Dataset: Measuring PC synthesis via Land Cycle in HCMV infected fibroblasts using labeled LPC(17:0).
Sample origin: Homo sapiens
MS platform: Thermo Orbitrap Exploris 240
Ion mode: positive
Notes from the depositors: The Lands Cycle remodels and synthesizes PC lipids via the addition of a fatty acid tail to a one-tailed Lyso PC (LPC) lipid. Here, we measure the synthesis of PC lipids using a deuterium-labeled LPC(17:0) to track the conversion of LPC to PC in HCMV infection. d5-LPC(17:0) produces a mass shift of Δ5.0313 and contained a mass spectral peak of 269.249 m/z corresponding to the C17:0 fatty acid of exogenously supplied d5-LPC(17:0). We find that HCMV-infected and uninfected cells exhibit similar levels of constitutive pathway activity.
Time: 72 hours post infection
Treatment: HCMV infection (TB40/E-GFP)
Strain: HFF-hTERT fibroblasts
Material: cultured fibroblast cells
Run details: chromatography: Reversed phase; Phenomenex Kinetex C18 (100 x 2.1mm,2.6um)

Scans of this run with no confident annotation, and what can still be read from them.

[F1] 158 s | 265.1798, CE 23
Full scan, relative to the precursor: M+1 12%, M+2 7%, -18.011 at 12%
57.0698   34 "C4H9+"; 83.9235   18; 135.1333   15; 209.1174   74 "C12H17O3+"; 235.8464   18; 265.1794   1000 "precursor"
-> Ion formula probably C16H25O3+.
Candidates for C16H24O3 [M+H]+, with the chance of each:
- Methyl 3,5-di-tert-butyl-4-hydroxybenzoate, COC(=O)c1cc(C(C)(C)C)c(O)c(C(C)(C)C)c1, p=28%
- (2,4-ditert-butylphenyl) methyl carbonate, COC(=O)Oc1ccc(C(C)(C)C)cc1C(C)(C)C, p=6%
- not listed, p=66%

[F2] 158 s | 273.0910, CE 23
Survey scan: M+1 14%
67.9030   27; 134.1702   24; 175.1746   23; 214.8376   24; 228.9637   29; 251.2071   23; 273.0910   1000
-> Ion formula probably C19H13O2+. A better scan would help confirm this.

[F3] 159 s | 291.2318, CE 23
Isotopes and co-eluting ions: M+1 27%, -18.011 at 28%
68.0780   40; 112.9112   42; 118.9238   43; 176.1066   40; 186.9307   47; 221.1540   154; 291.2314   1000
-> Ion formula probably C19H31O2+.

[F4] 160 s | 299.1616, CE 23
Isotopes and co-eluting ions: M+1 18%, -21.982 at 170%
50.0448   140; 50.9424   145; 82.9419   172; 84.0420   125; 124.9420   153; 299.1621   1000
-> Ion formula C17H24NaO3+; adduct and structure open. Another ion of the same compound would help confirm this.

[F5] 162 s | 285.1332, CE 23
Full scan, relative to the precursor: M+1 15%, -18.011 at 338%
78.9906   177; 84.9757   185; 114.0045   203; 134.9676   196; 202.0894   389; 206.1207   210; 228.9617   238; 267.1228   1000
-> Ion formula C14H21O6+; adduct and structure open. A better scan would help confirm this.

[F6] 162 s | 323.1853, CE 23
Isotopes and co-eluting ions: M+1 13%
72.8951   8; 83.0490   13 "C5H7O+"; 101.0595   25 "C5H9O2+"; 149.0594   17 "C9H9O2+"; 161.0806   25 "C7H13O4+"; 162.8262   9; 163.1118   57 "C11H15O+"; 203.9390   9; 267.1220   46 "C14H19O5+"; 323.1847   1000 "precursor"
-> Ion formula probably C18H27O5+.

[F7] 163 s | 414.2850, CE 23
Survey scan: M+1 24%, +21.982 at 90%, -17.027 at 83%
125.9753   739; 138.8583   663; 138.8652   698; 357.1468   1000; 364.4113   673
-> Ion formula probably C22H40NO6+. Another ion of the same compound would help confirm this. Some main peaks are unassigned, so the spectrum may be mixed.

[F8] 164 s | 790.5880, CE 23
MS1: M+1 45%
94.8613   124; 117.0911   1000 "C6H13O2+"; 168.0061   114 "C7H4O5+•"; 175.1327   720 "C9H19O3+"; 202.0892   211; 228.9652   167; 233.1748   189 "C12H25O4+"; 235.1840   142; 337.3270   131; 465.9326   130; 487.1161   117; 680.2145   151
-> Likely CC(O)COC(C)COC(C)COC(C)COC(C)COC(C)COC(C)COC(C)COC(C)COC(C)COC(C)COC(C)COC(C)CO (C39H80O14, [M+NH4]+). Likely class: Organooxygen compounds. A better scan would help confirm this.
Candidates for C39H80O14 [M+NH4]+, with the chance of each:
- CC(O)COC(C)COC(C)COC(C)COC(C)COC(C)COC(C)COC(C)COC(C)COC(C)COC(C)COC(C)COC(C)CO, p=71%
- not listed, p=29%

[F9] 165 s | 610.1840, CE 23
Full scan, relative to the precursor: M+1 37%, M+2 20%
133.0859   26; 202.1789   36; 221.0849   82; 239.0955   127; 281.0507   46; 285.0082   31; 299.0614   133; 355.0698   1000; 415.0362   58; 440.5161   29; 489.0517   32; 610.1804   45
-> Likely siloxane background ion.

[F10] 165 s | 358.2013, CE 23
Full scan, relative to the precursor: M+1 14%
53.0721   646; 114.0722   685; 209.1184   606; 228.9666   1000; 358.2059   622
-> Ion formula probably C21H28NO4+. A better scan would help confirm this.

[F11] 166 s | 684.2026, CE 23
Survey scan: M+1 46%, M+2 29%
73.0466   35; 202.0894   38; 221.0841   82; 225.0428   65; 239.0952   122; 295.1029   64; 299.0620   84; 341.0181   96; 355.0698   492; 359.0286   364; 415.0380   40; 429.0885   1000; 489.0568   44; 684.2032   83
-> Likely siloxane background ion.

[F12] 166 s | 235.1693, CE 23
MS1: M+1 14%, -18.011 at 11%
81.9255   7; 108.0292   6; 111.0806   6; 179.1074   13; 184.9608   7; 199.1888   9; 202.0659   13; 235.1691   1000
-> Ion formula C15H23O2+; adduct and structure open.

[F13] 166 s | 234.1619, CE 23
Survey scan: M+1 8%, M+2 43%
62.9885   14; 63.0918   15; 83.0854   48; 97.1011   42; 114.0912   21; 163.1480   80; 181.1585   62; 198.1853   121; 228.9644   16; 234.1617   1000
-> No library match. Formula candidates: C12H25ClNO+, score 0.13. Neutral losses: HCl to 198.1853.

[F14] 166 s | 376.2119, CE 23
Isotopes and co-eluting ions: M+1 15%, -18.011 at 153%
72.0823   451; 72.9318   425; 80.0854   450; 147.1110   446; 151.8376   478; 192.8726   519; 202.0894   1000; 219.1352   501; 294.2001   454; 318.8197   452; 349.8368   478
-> Ion formula probably C21H30NO5+. Another ion of the same compound would help confirm this. Some main peaks are unassigned, so the spectrum may be mixed.

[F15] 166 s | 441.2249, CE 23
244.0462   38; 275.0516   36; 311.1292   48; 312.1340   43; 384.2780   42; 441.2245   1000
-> Ion formula probably C24H34NaO6+. The spectrum may be mixed.
